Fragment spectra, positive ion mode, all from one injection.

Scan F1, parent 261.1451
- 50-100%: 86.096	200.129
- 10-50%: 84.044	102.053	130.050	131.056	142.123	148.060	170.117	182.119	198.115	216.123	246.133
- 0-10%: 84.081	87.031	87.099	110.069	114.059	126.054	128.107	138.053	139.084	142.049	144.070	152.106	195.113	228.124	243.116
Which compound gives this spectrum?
Neutral losses: CH3NO to 216.123. Fragments: 200.129 C10H18NO3+, 86.096 C5H12N+. Likely formula C11H20N2O5 ([M+H]+, ion C11H21N2O5+). Class: Carboxylic acids and derivatives. tR 0.9 min.

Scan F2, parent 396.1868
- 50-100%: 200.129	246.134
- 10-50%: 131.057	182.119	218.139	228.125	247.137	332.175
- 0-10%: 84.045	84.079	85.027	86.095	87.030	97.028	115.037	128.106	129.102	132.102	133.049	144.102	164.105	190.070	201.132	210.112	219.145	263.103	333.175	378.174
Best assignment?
Assigned ions: 246.134 C11H20NO5+, 200.129 C10H18NO3+. Likely formula C16H29NO10 ([M+H]+, ion C16H30NO10+). tR 0.9 min.

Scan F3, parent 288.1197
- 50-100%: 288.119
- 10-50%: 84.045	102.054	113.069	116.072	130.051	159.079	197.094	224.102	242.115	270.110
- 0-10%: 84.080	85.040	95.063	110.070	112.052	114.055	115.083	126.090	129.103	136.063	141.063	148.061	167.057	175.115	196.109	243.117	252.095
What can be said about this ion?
Neutral losses: H2O to 270.110, CH2O2 + H2O to 224.102, C8H13NO5 to 85.040. Fragment formulas: 270.110 C11H16N3O5+, 224.102 C10H14N3O3+, 102.054 C4H8NO2+, 84.045 C4H6NO+. Likely formula C11H17N3O6 ([M+H]+, ion C11H18N3O6+). tR 0.9 min.
Chance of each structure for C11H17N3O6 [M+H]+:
- 2-[(2-oxopiperidin-3-yl)carbamoylamino]pentanedioic acid, O=C(O)CCC(NC(=O)NC1CCCNC1=O)C(=O)O: 32%
- not listed: 68%

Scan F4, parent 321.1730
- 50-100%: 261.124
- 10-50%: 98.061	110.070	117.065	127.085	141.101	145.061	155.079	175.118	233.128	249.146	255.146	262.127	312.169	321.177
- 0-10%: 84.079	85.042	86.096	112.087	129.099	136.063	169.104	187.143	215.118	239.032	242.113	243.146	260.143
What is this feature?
Low-mass fragments fit 117.065 C4H9N2O2+, 98.061 C5H8NO+, 86.096 C5H12N+. No formula scored well. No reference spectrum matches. tR 1.0 min.

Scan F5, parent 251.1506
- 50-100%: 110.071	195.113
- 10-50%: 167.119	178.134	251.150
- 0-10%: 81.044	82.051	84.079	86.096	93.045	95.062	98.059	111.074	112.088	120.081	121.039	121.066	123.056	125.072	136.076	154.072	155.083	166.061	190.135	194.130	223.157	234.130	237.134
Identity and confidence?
Assigned ions: 195.113 C10H15N2O2+, 110.071 C5H8N3+. Likely formula C12H18N4O2 ([M+H]+, ion C12H19N4O2+). Class: Carboxylic acids and derivatives. tR 1.0 min.
Chance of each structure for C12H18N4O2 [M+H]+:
- Cyclo(histidyl-leucyl), CC(C)CC1NC(=O)C(Cc2cnc[nH]2)NC1=O: 37%
- not listed: 63%

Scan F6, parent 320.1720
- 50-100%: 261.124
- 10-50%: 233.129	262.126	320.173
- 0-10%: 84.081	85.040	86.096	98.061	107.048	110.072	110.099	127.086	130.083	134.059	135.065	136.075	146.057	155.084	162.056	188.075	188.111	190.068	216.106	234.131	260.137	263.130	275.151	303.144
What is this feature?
Tentatively N=C(N)NCCCC1NC(=O)C(Cc2ccc(O)cc2)NC1=O or a related isomer (C15H21N5O3, [M+H]+). tR 1.0 min.
Chance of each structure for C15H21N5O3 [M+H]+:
- N=C(N)NCCCC1NC(=O)C(Cc2ccc(O)cc2)NC1=O: 65%
- not listed: 35%

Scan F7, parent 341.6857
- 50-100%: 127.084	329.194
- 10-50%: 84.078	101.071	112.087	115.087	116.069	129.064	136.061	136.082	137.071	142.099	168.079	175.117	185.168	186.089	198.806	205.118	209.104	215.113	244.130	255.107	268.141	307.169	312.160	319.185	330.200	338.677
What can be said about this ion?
Low-mass fragments fit 116.069 C5H10NO2+, 115.087 C5H11N2O+, 101.071 C4H9N2O+. No formula scored well. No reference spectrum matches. tR 1.0 min.

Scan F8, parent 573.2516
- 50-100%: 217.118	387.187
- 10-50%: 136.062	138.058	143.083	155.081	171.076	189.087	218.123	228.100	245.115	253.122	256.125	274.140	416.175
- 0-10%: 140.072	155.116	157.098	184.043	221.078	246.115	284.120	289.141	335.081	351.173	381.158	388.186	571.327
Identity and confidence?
Likely formula C23H36N6O11 ([M+H]+, ion C23H37N6O11+). Class: Carboxylic acids and derivatives. This scan alone may not settle the call. tR 1.0 min.
Chance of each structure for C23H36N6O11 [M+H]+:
- CC(O)C(NC(=O)C1CCCN1C(=O)CNC(=O)C1CC(O)CN1C(=O)C(CCC(=O)O)NC(=O)CN)C(=O)O (in silico): 13%
- not listed: 87%

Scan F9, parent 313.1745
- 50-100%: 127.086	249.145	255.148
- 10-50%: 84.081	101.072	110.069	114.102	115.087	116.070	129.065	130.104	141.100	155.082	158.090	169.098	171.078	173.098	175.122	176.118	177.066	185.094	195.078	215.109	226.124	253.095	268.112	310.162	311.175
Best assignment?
Low-mass fragments fit 116.070 C5H10NO2+, 115.087 C5H11N2O+, 114.102 C5H12N3+, 101.072 C4H9N2O+, 84.081 C5H10N+. Possible markers: 84.081 (lysine or pipecolate immonium). No formula scored well. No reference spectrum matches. tR 1.0 min.

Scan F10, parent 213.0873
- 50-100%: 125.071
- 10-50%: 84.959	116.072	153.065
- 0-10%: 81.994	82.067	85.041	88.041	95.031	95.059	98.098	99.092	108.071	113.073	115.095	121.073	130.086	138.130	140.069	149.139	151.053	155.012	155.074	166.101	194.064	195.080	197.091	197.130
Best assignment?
Neutral losses: C2H4O2 to 153.065. Assigned ions: 153.065 C7H9N2O2+, 125.071 C6H9N2O+, 99.092 C5H11N2+. Likely formula C9H12N2O4 ([M+H]+, ion C9H13N2O4+). tR 1.1 min.

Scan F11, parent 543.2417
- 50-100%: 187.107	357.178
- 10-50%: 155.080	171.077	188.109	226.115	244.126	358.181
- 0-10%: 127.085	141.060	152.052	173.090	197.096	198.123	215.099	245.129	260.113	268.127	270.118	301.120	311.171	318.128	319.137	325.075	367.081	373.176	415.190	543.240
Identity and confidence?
Likely formula C22H34N6O10 ([M+H]+, ion C22H35N6O10+). This scan alone may not settle the call. tR 1.1 min.

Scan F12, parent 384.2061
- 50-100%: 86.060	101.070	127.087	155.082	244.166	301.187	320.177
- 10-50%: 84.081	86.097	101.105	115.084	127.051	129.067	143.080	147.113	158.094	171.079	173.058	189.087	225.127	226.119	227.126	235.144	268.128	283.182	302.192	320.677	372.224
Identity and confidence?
Low-mass fragments fit 127.087 C6H11N2O+, 101.070 C4H9N2O+, 86.097 C5H12N+, 86.060 C4H8NO+, 84.081 C5H10N+. Possible markers: 84.081 (lysine or pipecolate immonium). No formula scored well. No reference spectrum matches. tR 1.1 min.

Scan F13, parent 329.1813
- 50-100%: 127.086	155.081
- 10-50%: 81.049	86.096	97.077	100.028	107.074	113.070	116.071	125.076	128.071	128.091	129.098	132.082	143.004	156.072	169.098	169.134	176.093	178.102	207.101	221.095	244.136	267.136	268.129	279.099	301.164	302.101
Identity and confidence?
Tentative composition C14H25N4O5+. This scan alone may not settle the call. tR 1.1 min.

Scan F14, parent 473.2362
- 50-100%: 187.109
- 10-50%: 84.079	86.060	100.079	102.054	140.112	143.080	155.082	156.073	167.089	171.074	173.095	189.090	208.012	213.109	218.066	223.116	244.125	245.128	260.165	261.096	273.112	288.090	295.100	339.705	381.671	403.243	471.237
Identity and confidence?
Low-mass fragments fit 102.054 C4H8NO2+, 86.060 C4H8NO+. No formula scored well. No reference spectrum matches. tR 1.1 min.

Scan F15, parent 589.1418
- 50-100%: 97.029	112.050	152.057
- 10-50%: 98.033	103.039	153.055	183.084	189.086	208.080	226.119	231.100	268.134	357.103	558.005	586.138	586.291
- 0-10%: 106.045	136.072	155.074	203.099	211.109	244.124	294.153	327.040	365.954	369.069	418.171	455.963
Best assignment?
Peaks explained: 152.057 C5H6N5O+, 112.050 C4H6N3O+, 103.039 C4H7O3+, 97.029 C5H5O2+. Tentatively Nc1ccn(C2OC(COP(=O)(O)OC3C(O)C(CO)OC3n3cnc4c(=O)[nH]c(N)nc43)C(O)C2O)c(=O)n1 or a related isomer (C19H25N8O12P, [M+H]+). Class: Pyrimidine nucleotides. tR 1.1 min.
Chance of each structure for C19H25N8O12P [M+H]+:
- Nc1ccn(C2OC(COP(=O)(O)OC3C(CO)OC(n4cnc5c(=O)[nH]c(N)nc54)C3O)C(O)C2O)c(=O)n1: 23%
- Nc1ccn(C2OC(COP(=O)(O)OC3C(O)C(CO)OC3n3cnc4c(=O)[nH]c(N)nc43)C(O)C2O)c(=O)n1: 14%
- Nc1ccn(C2OC(CO)C(OP(=O)(O)OCC3OC(n4cnc5c(=O)[nH]c(N)nc54)C(O)C3O)C2O)c(=O)n1: 10%
- N=C1N=C2C(N=CN2C2OC(CO)C(C(OP(=O)(O)O)C3OC(n4ccc(N)nc4=O)C(O)C3O)C2O)C(=O)N1: 5%
- Nc1ccn(C2OC(COP(=O)(O)OCC3OC(n4cnc5c(=O)[nH]c(N)nc54)C(O)C3O)C(O)C2O)c(=O)n1: 3%
- not listed: 45%

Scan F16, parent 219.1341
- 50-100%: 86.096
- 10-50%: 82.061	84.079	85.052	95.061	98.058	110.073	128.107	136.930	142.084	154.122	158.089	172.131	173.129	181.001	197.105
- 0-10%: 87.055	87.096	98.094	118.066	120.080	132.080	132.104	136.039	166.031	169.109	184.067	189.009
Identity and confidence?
Neutral losses: CH2O2 to 173.129. Peaks explained: 95.061 C5H7N2+, 86.096 C5H12N+. Likely formula C9H18N2O4 ([M+H]+, ion C9H19N2O4+). Class: Carboxylic acids and derivatives. tR 1.1 min.

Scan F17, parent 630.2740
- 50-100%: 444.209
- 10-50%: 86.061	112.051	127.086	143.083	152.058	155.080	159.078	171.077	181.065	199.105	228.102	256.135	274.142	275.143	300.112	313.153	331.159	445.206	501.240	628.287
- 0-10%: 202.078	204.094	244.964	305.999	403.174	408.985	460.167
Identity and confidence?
Likely formula C25H39N7O12 ([M+H]+, ion C25H40N7O12+). This scan alone may not settle the call. tR 1.1 min.
Chance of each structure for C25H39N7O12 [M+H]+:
- CC(O)C(NC(=O)C1CCCN1C(=O)CNC(=O)C1CC(O)CN1C(=O)C(CCC(=O)O)NC(=O)CN)C(=O)NCC(=O)O (in silico): 11%
- not listed: 89%

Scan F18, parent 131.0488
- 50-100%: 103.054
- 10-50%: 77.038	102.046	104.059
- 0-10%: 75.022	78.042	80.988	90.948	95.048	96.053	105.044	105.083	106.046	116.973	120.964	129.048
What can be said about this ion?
Neutral losses: CO to 103.054. The ion is C9H7O+. This scan alone may not settle the call. tR 1.2 min.

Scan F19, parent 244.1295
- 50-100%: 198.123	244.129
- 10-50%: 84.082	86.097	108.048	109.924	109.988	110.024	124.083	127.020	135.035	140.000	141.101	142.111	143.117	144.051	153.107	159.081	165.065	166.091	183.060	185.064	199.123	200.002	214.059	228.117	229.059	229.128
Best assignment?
Neutral losses: CH2O2 to 198.123. Peaks explained: 198.123 C9H16N3O2+, 110.024 C5H4NO2+, 86.097 C5H12N+. Tentative composition C10H18N3O4+. tR 1.2 min.

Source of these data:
Species: Fusobacterium nucleatum
Mass spectrometer: maXis
Sample: medium: fecal culture medium with bile salts; strain: Fusobacterium nucleatum CTI_03; time: 72 h anaerobic incubation; material: bacterial culture; method: polar C18 reverse phase, positive ESI, maXis Q-ToF; extract: methanol
Title: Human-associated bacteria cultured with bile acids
